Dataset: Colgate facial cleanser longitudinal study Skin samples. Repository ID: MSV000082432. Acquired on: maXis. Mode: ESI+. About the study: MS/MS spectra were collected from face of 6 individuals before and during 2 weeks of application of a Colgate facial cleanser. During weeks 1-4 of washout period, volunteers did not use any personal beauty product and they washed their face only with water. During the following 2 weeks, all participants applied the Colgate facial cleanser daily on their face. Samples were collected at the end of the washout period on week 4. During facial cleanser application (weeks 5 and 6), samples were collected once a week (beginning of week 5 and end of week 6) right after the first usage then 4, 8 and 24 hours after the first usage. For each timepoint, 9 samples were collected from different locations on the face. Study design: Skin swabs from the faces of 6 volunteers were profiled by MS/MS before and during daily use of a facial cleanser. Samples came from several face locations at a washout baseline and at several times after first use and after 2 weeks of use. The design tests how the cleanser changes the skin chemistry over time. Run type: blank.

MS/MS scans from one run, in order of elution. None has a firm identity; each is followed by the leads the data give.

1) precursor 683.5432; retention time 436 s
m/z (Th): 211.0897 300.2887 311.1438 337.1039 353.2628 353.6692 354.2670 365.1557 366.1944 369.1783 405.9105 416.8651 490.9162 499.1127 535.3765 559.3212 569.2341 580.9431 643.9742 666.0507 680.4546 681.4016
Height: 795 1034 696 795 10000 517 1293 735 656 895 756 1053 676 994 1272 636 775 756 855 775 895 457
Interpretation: Tentatively the lipid MG 16:0 (C19H38O4, [2M+Na]+). This ion alone may not settle the call. Estimated probability 0.60.
Peak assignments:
- 353.2628 C19H38NaO4+

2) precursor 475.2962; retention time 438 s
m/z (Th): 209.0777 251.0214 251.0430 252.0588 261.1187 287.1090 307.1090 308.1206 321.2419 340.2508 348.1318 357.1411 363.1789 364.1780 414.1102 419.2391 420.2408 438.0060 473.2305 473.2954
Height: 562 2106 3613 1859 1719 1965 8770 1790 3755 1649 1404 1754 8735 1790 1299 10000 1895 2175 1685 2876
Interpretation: The ion is C28H44O4P+. A better scan would help confirm this. Much of the strong signal is not assigned to this ion.

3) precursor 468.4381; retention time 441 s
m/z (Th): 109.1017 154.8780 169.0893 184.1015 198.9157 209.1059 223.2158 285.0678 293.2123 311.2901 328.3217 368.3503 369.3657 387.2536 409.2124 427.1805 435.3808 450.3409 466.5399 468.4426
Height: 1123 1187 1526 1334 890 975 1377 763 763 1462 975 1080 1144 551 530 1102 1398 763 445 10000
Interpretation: Tentative composition C29H58NO3+. A better scan would help confirm this.

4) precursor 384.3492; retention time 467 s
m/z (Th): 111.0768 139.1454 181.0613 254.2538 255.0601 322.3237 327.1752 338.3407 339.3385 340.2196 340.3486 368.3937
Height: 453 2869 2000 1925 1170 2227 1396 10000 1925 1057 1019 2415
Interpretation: The ion is C23H46NO3+. A better scan would help confirm this.

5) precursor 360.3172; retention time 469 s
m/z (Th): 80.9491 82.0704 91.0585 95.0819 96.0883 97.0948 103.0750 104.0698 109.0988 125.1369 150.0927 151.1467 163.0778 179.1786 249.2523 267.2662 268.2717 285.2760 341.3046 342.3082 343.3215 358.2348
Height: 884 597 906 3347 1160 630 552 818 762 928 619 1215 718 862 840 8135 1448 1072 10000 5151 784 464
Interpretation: Tentatively the lipid MG 18:0 (C21H42O4, [M+H]+). What was isolated is the M+1 isotope of that ion. Estimated probability 0.61.

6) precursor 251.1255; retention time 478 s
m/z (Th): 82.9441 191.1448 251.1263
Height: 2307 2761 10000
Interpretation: Tentative composition C14H19O4+. A better scan would help confirm this.

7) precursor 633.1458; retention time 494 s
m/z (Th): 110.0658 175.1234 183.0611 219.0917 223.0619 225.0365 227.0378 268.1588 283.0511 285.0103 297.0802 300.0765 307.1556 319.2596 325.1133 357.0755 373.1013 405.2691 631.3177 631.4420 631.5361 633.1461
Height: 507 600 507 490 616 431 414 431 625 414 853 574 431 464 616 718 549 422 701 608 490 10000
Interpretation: Tentative composition C27H30NaO16+. This ion alone may not settle the call. Estimated probability 0.63.
Peak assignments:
- 183.0611 C7H12NaO4+
- 225.0365 C8H10NaO6+
- 227.0378 C6H11O9+
- 285.0103 C7H9O12+
- 307.1556 C17H23O5+
- 325.1133 C12H21O10+
- 357.0755 C20H14NaO5+
- 373.1013 C21H18NaO5+
- 633.1461 C27H30NaO16+ precursor

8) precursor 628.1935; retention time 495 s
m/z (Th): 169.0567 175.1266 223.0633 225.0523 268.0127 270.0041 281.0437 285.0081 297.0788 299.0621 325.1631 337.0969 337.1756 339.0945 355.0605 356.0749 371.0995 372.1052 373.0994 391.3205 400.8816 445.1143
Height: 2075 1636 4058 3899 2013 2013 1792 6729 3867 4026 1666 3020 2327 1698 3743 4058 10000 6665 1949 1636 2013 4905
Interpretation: Likely siloxane background ion. A better scan would help confirm this. Estimated probability 0.93.

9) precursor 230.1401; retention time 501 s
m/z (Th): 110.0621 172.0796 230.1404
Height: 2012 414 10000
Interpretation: Tentative composition C12H16N5+. This ion alone may not settle the call.

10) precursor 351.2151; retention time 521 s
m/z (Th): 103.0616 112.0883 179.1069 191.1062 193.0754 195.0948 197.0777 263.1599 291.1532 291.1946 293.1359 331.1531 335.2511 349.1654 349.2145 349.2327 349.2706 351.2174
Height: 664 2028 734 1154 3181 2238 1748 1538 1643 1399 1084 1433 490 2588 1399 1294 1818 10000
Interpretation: Tentative composition C20H31O5+. The call may need more than this one scan.

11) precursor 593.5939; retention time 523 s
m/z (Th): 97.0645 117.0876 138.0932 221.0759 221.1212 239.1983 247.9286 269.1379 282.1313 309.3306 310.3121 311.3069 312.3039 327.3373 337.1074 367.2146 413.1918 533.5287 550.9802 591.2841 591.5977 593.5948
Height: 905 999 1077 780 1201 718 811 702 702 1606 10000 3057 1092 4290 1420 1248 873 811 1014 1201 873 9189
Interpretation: Tentative composition C38H77N2O2+. Estimated probability 0.57.
Ranked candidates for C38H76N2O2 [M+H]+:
- CCCCCCCCCCCCCCCCCC(=O)NCCNC(=O)CCCCCCCCCCCCCCCCC 38%
- something else 62%
Peak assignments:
- 97.0645 C6H9O+
- 239.1983 C15H27O2+
- 310.3121 C20H40NO+
- 311.3069 C19H39N2O+
- 327.3373 C20H43N2O+
- 533.5287 C36H69O2+ loss of C2H8N2
- 593.5948 C38H77N2O2+ precursor

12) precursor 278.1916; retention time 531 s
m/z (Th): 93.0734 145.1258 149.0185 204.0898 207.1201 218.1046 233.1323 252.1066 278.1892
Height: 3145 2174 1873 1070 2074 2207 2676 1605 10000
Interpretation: Tentative composition C20H24N+. A better scan would help confirm this.

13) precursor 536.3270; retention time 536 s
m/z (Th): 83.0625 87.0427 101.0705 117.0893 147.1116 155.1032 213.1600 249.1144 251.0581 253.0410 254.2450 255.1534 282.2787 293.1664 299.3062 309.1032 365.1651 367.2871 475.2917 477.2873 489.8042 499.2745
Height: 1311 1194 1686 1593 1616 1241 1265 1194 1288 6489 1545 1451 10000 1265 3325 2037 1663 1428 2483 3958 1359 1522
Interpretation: Low-mass fragments fit 147.1116 C6H15N2O2+, 101.0705 C4H9N2O+, 87.0427 C4H7O2+.

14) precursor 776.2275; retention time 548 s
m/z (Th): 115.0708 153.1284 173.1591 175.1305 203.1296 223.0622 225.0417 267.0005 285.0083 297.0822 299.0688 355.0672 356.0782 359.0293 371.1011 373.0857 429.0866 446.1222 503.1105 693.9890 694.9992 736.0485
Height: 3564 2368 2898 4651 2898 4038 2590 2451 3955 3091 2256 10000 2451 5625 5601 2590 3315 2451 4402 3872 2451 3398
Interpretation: Likely siloxane background ion. A better scan would help confirm this. Estimated probability 0.93.

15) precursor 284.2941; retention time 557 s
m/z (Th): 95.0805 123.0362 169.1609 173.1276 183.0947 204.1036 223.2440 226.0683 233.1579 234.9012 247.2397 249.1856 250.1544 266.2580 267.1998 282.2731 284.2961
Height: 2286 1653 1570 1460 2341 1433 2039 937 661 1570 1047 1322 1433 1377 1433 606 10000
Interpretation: Tentative composition C18H38NO+.

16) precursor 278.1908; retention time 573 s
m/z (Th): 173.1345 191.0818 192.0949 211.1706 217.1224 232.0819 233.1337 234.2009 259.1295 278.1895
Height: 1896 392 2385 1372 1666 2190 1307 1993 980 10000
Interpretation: Tentative composition C20H24N+. A better scan would help confirm this.

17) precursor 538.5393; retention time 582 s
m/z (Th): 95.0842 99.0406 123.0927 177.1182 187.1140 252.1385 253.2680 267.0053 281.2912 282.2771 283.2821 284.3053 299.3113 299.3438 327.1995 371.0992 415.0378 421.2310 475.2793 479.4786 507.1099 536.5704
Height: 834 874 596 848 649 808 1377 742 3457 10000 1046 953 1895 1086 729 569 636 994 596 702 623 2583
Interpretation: Low-mass fragments fit 123.0927 C7H11N2+.
